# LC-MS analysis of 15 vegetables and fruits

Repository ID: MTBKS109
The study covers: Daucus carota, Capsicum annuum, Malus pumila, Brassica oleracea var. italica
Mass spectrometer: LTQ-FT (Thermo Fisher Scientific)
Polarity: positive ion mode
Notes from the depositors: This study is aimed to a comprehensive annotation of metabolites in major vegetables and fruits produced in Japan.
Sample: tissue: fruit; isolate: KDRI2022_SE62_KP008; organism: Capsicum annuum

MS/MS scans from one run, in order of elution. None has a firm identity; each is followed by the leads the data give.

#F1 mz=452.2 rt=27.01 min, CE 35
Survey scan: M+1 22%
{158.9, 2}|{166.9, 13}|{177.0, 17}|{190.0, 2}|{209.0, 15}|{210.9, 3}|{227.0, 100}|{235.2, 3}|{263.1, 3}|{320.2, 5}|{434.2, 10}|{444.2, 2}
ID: Tentative composition C19H34NO11+. This spectrum alone may not be enough to confirm it.

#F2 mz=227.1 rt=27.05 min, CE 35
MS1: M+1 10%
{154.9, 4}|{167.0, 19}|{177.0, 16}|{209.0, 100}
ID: Tentative composition C11H15O5+. This spectrum alone may not be enough to confirm it.

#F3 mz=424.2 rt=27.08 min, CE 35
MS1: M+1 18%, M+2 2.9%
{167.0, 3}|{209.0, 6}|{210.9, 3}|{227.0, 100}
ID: Tentative composition C17H30NO11+. This spectrum alone may not be enough to confirm it.

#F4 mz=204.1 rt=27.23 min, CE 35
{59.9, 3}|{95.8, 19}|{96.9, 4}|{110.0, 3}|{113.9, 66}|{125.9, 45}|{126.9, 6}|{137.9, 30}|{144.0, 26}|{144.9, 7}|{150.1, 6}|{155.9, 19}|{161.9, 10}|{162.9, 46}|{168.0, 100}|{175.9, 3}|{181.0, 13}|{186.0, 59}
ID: Tentative composition C8H14NO5+. This spectrum alone may not be enough to confirm it.

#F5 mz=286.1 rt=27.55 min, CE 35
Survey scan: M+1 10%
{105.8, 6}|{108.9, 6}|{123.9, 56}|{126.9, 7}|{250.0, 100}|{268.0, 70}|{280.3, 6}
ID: Tentative composition C12H16NO7+. This spectrum alone may not be enough to confirm it.

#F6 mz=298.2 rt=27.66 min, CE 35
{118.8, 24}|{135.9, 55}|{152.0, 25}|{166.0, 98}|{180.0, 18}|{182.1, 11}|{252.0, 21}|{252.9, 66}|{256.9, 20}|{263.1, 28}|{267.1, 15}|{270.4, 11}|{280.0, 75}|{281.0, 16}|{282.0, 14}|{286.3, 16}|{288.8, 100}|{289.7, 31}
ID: Tentative composition C12H28NO7+. This spectrum alone may not be enough to confirm it.

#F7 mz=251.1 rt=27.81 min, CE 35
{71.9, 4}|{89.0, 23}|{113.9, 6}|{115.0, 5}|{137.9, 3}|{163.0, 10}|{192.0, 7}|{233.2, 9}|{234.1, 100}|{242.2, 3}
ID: Tentative composition C13H19N2O3+. This spectrum alone may not be enough to confirm it.

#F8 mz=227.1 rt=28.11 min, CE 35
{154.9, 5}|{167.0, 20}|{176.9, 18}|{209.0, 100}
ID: Tentative composition C11H15O5+. This spectrum alone may not be enough to confirm it.
